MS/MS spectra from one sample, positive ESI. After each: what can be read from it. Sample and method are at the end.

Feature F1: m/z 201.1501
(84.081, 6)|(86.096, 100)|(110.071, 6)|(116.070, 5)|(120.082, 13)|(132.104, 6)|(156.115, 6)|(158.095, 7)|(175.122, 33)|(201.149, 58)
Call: Small ions: 132.104 C6H14NO2+. tR 106 s.

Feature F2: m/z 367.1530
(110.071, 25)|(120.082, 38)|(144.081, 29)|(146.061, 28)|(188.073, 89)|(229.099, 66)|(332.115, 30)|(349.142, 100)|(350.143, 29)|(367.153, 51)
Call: [M+H]+ of C17H22N2O7; probably 1-beta-D-Glucopyranosyl-L-tryptophan, NC(Cc1cn(C2OC(CO)C(O)C(O)C2O)c2ccccc12)C(=O)O or a near isomer. (p = 0.79). tR 107 s.
Ranked candidates for C17H22N2O7 [M+H]+: 0.30 Tryptophan 2-C-mannoside, NC(Cc1c(C2OC(CO)C(O)C(O)C2O)[nH]c2ccccc12)C(=O)O; 0.22 1-beta-D-Glucopyranosyl-L-tryptophan, NC(Cc1cn(C2OC(CO)C(O)C(O)C2O)c2ccccc12)C(=O)O; 0.03 O=C(O)C1Cc2c([nH]c3ccccc23)C(C(O)C(O)C(O)C(O)CO)N1; 0.45 other
Assigned peaks: 120.082 C8H10N+; 144.081 C10H10N+; 146.061 C9H8NO+; 188.073 C11H10NO2+ (loss of C6H13NO5); 229.099 C13H13N2O2+ (loss of C4H10O5); 332.115 C17H18NO6+ (loss of H2O + NH3); 349.142 C17H21N2O6+ (loss of H2O); 367.153 C17H23N2O7+ (precursor)

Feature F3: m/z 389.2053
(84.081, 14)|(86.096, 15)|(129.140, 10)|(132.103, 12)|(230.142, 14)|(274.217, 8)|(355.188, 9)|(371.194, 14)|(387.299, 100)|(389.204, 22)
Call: Likely formula C16H28N4O7 ([M+H]+, ion C16H29N4O7+). tR 109 s.

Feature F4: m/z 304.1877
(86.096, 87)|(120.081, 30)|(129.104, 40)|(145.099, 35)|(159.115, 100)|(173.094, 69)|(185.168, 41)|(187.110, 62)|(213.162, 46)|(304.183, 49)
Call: Likely formula C13H25N3O5 ([M+H]+, ion C13H26N3O5+). (p = 0.79). tR 109 s.
Assigned peaks: 86.096 C5H12N+; 120.081 C8H10N+ (loss of C5H16N2O5); 129.104 C6H13N2O+ (loss of C7H13NO4); 145.099 C6H13N2O2+ (loss of C7H13NO3); 159.115 C7H15N2O2+ (loss of C6H11NO3); 173.094 C7H13N2O3+ (loss of C6H13NO2); 187.110 C8H15N2O3+ (loss of C5H11NO2); 213.162 C11H21N2O2+ (loss of C2H5NO3)

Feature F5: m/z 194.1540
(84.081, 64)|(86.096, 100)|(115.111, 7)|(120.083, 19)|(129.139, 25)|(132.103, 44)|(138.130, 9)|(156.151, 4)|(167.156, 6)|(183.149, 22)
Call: Small ions: 120.083 C8H10N+, 86.096 C5H12N+, 84.081 C5H10N+. tR 110 s.

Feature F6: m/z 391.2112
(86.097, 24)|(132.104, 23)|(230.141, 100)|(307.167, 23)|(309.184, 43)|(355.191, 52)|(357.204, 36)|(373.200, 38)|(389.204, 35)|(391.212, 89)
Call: Likely formula C17H30N2O8 ([M+H]+, ion C17H31N2O8+). (p = 0.74). tR 113 s.
Assigned peaks: 86.097 C5H12N+; 132.104 C6H14NO2+; 230.141 C11H20NO4+ (loss of C6H11NO4); 307.167 C16H23N2O4+ (loss of CH8O4); 309.184 C16H25N2O4+ (loss of CH6O4); 355.191 C17H27N2O6+ (loss of 2 H2O); 373.200 C17H29N2O7+ (loss of H2O); 391.212 C17H31N2O8+ (precursor)

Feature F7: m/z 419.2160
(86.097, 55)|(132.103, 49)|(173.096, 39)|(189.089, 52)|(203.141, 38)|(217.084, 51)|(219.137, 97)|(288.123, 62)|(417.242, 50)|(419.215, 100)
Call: Likely formula C17H30N4O8 ([M+H]+, ion C17H31N4O8+). (p = 0.79). tR 114 s.
Assigned peaks: 86.097 C5H12N+; 132.103 C6H14NO2+; 189.089 C7H13N2O4+; 203.141 C9H19N2O3+; 217.084 C8H13N2O5+; 219.137 C9H19N2O4+; 419.215 C17H31N4O8+ (precursor)

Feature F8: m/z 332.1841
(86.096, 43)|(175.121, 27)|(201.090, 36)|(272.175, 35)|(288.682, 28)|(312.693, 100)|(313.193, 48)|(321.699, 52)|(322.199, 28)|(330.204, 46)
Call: Composition C14H26N3O6+; not identified further. A better scan would help confirm this. Some main peaks are unassigned, so the spectrum may be mixed. tR 115 s.

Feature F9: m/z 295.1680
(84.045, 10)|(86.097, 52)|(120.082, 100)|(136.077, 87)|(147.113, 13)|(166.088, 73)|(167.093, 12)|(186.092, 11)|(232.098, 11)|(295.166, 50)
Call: [M+H]+ of C15H22N2O4; probably H-Tyr-Leu-OH, CC(C)CC(NC(=O)C(N)Cc1ccc(O)cc1)C(=O)O or a near isomer. (p = 0.75). tR 116 s.
Assigned peaks: 84.045 C4H6NO+; 86.097 C5H12N+; 120.082 C8H10N+ (loss of C7H13NO4); 136.077 C8H10NO+ (loss of C7H13NO3); 147.113 C6H15N2O2+ (loss of C9H8O2); 166.088 C9H12NO2+ (loss of C6H11NO2); 186.092 C12H12NO+ (loss of C3H11NO3); 232.098 C13H14NO3+ (loss of C2H9NO); 295.166 C15H23N2O4+ (precursor)

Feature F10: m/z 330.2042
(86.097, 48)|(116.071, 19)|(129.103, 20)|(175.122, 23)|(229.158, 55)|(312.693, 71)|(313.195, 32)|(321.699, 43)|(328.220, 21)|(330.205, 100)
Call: Likely formula C15H27N3O5 ([M+H]+, ion C15H28N3O5+). (p = 0.89). tR 116 s.
Assigned peaks: 86.097 C5H12N+; 116.071 C5H10NO2+; 129.103 C6H13N2O+; 330.205 C15H28N3O5+ (precursor)

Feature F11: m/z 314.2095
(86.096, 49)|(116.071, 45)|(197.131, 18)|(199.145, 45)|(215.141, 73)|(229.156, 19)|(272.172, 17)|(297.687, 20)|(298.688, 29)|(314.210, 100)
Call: Best ion formula, uncertain: C15H28N3O4+. A better scan would help confirm this. (p = 0.70). tR 118 s.
Assigned peaks: 86.096 C5H12N+; 116.071 C5H10NO2+ (loss of C10H18N2O2); 197.131 C10H17N2O2+ (loss of C5H11NO2); 199.145 C10H19N2O2+ (loss of C5H9NO2); 215.141 C10H19N2O3+ (loss of C5H9NO); 229.156 C11H21N2O3+ (loss of C4H7NO); 314.210 C15H28N3O4+ (precursor)

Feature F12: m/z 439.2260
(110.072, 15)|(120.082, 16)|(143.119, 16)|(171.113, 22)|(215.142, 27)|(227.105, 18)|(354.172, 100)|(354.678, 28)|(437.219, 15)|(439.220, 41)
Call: Ranked ion formulas (unconfirmed): C25H31N2O5+ 0.70. Top candidate: [M+H]+ of C25H30N2O5. Under C25H31N2O5+: peaks explained: 354.172 C21H24NO4+, 227.105 C10H15N2O4+, 215.142 C10H19N2O3+, 171.113 C8H15N2O2+, 143.119 C7H15N2O+, 120.082 C8H10N+. tR 118 s.

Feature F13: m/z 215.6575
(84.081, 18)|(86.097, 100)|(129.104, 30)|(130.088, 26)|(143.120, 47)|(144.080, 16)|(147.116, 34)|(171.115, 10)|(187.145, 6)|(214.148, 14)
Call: Unknown. tR 119 s.

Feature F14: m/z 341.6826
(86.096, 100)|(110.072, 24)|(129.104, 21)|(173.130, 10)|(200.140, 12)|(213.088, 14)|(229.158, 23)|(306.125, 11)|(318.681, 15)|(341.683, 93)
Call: Small ions: 86.096 C5H12N+. tR 121 s.

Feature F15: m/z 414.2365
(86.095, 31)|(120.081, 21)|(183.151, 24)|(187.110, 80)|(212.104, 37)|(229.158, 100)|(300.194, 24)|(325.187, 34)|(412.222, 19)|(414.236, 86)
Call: Likely formula C18H31N5O6 ([M+H]+, ion C18H32N5O6+). A better scan would help confirm this. (p = 0.90). tR 122 s.
Assigned peaks: 120.081 C8H10N+; 183.151 C10H19N2O+; 187.110 C8H15N2O3+; 212.104 C9H14N3O3+; 229.158 C11H21N2O3+ (loss of C7H11N3O3); 300.194 C14H26N3O4+ (loss of C4H6N2O2); 325.187 C15H25N4O4+ (loss of C3H7NO2); 414.236 C18H32N5O6+ (precursor)

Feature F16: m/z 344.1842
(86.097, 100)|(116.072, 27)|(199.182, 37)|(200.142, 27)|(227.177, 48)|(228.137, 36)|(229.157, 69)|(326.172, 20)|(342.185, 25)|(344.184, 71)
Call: Best ion formula, uncertain: C15H26N3O6+. A better scan would help confirm this. (p = 0.80). tR 123 s.
Assigned peaks: 86.097 C5H12N+; 116.072 C5H10NO2+; 199.182 C11H23N2O+ (loss of C4H3NO5); 227.177 C12H23N2O2+ (loss of C3H3NO4); 229.157 C11H21N2O3+ (loss of C4H5NO3); 326.172 C15H24N3O5+ (loss of H2O); 344.184 C15H26N3O6+ (precursor)

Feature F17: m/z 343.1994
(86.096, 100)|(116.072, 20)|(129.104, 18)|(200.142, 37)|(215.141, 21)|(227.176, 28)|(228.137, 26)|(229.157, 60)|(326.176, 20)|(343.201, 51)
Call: Best ion formula, uncertain: C15H27N4O5+. (p = 0.83). tR 124 s.
Ranked candidates for C15H26N4O5 [M+H]+: 0.15 Leu-Asn-Pro, CC(C)CC(N)C(=O)NC(CC(N)=O)C(=O)N1CCCC1C(=O)O; 0.13 Asn-Leu-Pro, CC(C)CC(NC(=O)C(N)CC(N)=O)C(=O)N1CCCC1C(=O)O; 0.09 Asn-Ile-Pro, CCC(C)C(NC(=O)C(N)CC(N)=O)C(=O)N1CCCC1C(=O)O; 0.03 Ile-Asn-Pro, CCC(C)C(N)C(=O)NC(CC(N)=O)C(=O)N1CCCC1C(=O)O; 0.60 other
Assigned peaks: 86.096 C5H12N+; 116.072 C5H10NO2+; 129.104 C6H13N2O+; 200.142 C9H18N3O2+ (loss of C6H9NO3); 215.141 C10H19N2O3+ (loss of C5H8N2O2); 227.176 C12H23N2O2+ (loss of C3H4N2O3); 228.137 C10H18N3O3+ (loss of C5H9NO2); 229.157 C11H21N2O3+ (loss of C4H6N2O2); 326.176 C15H24N3O5+ (loss of NH3); 343.201 C15H27N4O5+ (precursor)

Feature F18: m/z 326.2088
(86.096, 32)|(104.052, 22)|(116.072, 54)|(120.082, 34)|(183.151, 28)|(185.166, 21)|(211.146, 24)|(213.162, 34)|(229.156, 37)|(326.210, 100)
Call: Best ion formula, uncertain: C16H28N3O4+. (p = 0.59). tR 126 s.
Assigned peaks: 86.096 C5H12N+; 116.072 C5H10NO2+; 120.082 C8H10N+; 183.151 C10H19N2O+ (loss of C6H9NO3); 185.166 C10H21N2O+ (loss of C6H7NO3); 211.146 C11H19N2O2+ (loss of C5H9NO2); 213.162 C11H21N2O2+ (loss of C5H7NO2); 229.156 C11H21N2O3+ (loss of C5H7NO); 326.210 C16H28N3O4+ (precursor)

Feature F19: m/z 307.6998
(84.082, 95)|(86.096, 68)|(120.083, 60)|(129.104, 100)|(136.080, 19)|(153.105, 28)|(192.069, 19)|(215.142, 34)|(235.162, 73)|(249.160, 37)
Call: Small ions: 86.096 C5H12N+, 84.082 C5H10N+. tR 130 s.

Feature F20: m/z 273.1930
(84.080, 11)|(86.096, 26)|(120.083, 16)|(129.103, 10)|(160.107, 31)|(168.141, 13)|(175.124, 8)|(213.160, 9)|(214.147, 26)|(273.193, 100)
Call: Likely formula C12H24N4O3 ([M+H]+, ion C12H25N4O3+). Likely class: Carboxylic acids and derivatives. A better scan would help confirm this. (p = 0.93). tR 132 s.
Ranked candidates for C12H24N4O3 [M+H]+: 0.11 CCC(C)C(NC(=O)CCCCNC(=N)N)C(=O)O (in silico); 0.07 CC(C)CC(NC(=O)CCCCNC(=N)N)C(=O)O (in silico); 0.82 other
Assigned peaks: 86.096 C5H12N+ (loss of C7H13N3O3); 129.103 C6H13N2O+ (loss of C6H12N2O2); 175.124 C11H15N2+ (loss of CH10N2O3); 213.160 C11H21N2O2+ (loss of CH4N2O); 214.147 C11H20NO3+ (loss of CH5N3); 273.193 C12H25N4O3+ (precursor)

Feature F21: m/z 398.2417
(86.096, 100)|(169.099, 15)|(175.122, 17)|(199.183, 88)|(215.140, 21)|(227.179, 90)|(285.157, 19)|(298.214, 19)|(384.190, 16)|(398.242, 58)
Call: Small ions: 86.096 C5H12N+. tR 133 s.

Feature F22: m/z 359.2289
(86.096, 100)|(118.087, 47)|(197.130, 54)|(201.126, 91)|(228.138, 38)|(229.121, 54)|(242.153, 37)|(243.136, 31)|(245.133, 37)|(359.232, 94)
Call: Likely formula C16H30N4O5 ([M+H]+, ion C16H31N4O5+). (p = 0.78). tR 134 s.
Assigned peaks: 86.096 C5H12N+; 118.087 C5H12NO2+; 197.130 C10H17N2O2+ (loss of C6H14N2O3); 201.126 C9H17N2O3+ (loss of C7H14N2O2); 229.121 C10H17N2O4+ (loss of C6H14N2O); 243.136 C11H19N2O4+ (loss of C5H12N2O); 359.232 C16H31N4O5+ (precursor)

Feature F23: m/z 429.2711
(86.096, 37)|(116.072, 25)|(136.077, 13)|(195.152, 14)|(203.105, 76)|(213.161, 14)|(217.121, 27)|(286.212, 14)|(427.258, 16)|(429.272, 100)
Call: Likely formula C20H36N4O6 ([M+H]+, ion C20H37N4O6+). A better scan would help confirm this. (p = 0.91). tR 137 s.
Assigned peaks: 86.096 C5H12N+; 116.072 C5H10NO2+; 136.077 C8H10NO+; 195.152 C11H19N2O+; 203.105 C8H15N2O4+; 213.161 C11H21N2O2+; 217.121 C9H17N2O4+; 286.212 C14H28N3O3+ (loss of C6H9NO3); 429.272 C20H37N4O6+ (precursor)

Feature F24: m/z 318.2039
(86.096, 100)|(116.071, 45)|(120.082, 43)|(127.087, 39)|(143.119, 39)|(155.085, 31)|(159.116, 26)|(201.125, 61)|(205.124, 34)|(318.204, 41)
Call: Likely formula C14H27N3O5 ([M+H]+, ion C14H28N3O5+). A better scan would help confirm this. (p = 0.93). tR 138 s.
Assigned peaks: 86.096 C5H12N+; 116.071 C5H10NO2+; 120.082 C8H10N+ (loss of C6H18N2O5); 127.087 C6H11N2O+ (loss of C8H17NO4); 143.119 C7H15N2O+ (loss of C7H13NO4); 201.125 C9H17N2O3+ (loss of C5H11NO2); 205.124 C13H17O2+ (loss of CH11N3O3); 318.204 C14H28N3O5+ (precursor)

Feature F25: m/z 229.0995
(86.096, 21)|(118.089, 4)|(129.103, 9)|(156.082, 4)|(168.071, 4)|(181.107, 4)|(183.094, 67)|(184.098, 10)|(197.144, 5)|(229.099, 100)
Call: [M+H]+ of C13H12N2O2; best candidate, uncertain: CC1=NC(C(=O)O)Cc2c1[nH]c1ccccc21. A better scan would help confirm this. (p = 0.67). tR 140 s.
Ranked candidates for C13H12N2O2 [M+H]+: 0.67 CC1=NC(C(=O)O)Cc2c1[nH]c1ccccc21; 0.33 other
Assigned peaks: 156.082 C11H10N+ (loss of C2H3NO2); 183.094 C12H11N2+ (loss of CH2O2); 229.099 C13H13N2O2+ (precursor)

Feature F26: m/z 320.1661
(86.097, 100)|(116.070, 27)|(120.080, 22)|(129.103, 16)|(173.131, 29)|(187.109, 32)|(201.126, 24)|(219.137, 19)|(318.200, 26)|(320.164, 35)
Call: Likely formula C13H25N3O4S ([M+H]+, ion C13H26N3O4S+). A better scan would help confirm this. (p = 0.90). tR 140 s.
Assigned peaks: 86.097 C5H12N+; 116.070 C5H10NO2+; 129.103 C6H13N2O+ (loss of C7H13NO3S); 173.131 C8H17N2O2+ (loss of C5H9NO2S); 187.109 C8H15N2O3+ (loss of C5H11NOS); 201.126 C9H17N2O3+ (loss of C4H9NOS); 219.137 C9H19N2O4+ (loss of C4H7NS); 320.164 C13H26N3O4S+ (precursor)

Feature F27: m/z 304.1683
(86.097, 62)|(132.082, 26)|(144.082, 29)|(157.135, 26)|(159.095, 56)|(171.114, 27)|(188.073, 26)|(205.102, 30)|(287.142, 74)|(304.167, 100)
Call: [M+H]+ of C16H21N3O3; probably Val-trp, CC(C)C(N)C(=O)NC(Cc1c[nH]c2ccccc12)C(=O)O or a near isomer. (p = 0.75). tR 142 s.
Ranked candidates for C16H21N3O3 [M+H]+: 0.11 tryptophylvaline, CC(C)C(NC(=O)C(N)Cc1c[nH]c2ccccc12)C(=O)O; 0.10 Val-trp, CC(C)C(N)C(=O)NC(Cc1c[nH]c2ccccc12)C(=O)O; 0.79 other
Assigned peaks: 86.097 C5H12N+; 132.082 C9H10N+ (loss of C7H12N2O3); 144.082 C10H10N+ (loss of C6H12N2O3); 157.135 C8H17N2O+ (loss of C8H5NO2); 171.114 C8H15N2O2+ (loss of C8H7NO); 188.073 C11H10NO2+ (loss of C5H12N2O); 287.142 C16H19N2O3+ (loss of NH3); 304.167 C16H22N3O3+ (precursor)

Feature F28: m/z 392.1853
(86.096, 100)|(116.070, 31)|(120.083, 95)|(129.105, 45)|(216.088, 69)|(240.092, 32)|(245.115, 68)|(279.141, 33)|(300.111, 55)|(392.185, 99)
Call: Small ions: 120.083 C8H10N+, 116.070 C5H10NO2+, 86.096 C5H12N+. tR 142 s.

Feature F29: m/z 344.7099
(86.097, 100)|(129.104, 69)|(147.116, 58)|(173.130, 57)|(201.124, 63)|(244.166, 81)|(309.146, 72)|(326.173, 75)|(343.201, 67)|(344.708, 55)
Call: Small ions: 129.104 C6H13N2O+, 86.097 C5H12N+. tR 143 s.

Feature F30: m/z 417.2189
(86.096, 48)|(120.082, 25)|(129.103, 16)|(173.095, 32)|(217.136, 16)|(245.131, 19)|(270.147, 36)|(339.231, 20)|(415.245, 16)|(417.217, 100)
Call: Best ion formula, uncertain: C21H29N4O5+. A better scan would help confirm this. (p = 0.74). tR 145 s.
Ranked candidates for C21H28N4O5 [M+H]+: 0.14 NC(Cc1ccccc1)C(=O)N1CCCC1C(=O)NCC(=O)N1CCCC1C(=O)O; 0.06 O=C(O)CNC(=O)C1CCCN1C(=O)C(Cc1ccccc1)NC(=O)C1CCCN1; 0.80 other
Assigned peaks: 86.096 C5H12N+; 120.082 C8H10N+; 129.103 C6H13N2O+; 217.136 C13H17N2O+; 245.131 C14H17N2O2+ (loss of C7H12N2O3); 270.147 C12H20N3O4+ (loss of C9H9NO); 417.217 C21H29N4O5+ (precursor)

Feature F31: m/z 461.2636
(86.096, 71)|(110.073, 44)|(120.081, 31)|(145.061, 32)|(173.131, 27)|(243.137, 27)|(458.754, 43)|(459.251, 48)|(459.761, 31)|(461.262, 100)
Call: Ranked ion formulas (unconfirmed): C20H37N4O8+ 0.13. Small ions: 145.061 C5H9N2O3+, 86.096 C5H12N+. tR 145 s.

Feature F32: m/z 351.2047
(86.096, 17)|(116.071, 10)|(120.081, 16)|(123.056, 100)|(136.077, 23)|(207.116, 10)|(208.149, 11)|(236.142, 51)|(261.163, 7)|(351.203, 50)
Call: Best ion formula, uncertain: C17H27N4O4+. (p = 0.54). tR 146 s.
Assigned peaks: 86.096 C5H12N+; 116.071 C5H10NO2+; 120.081 C8H10N+; 123.056 C6H7N2O+; 136.077 C8H10NO+; 207.116 C11H15N2O2+ (loss of C6H12N2O2); 236.142 C12H18N3O2+ (loss of C5H9NO2); 261.163 C15H21N2O2+ (loss of C2H6N2O2); 351.203 C17H27N4O4+ (precursor)

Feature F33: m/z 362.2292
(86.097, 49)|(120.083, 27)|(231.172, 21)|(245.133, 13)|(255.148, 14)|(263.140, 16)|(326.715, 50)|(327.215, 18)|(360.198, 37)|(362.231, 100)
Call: Small ions: 86.097 C5H12N+. tR 147 s.

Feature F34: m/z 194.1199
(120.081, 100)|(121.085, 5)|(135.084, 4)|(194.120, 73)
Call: Likely formula C11H15NO2 ([M+H]+, ion C11H16NO2+). A better scan would help confirm this. (p = 0.82). tR 149 s.
Assigned peaks: 120.081 C8H10N+ (loss of C3H6O2); 194.120 C11H16NO2+ (precursor)

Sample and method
Species: Mus musculus
Acquired on: maXis
Health: NASH, HCC, CD8KO
Material: feces
Extract: ethanol-water (9:1)
Treatment: high-fat diet
Genotype: Cd8a knockout
Time: 11 months
Antibiotics: none
Method: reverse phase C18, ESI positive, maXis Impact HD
Strain: C57Bl/6
Study: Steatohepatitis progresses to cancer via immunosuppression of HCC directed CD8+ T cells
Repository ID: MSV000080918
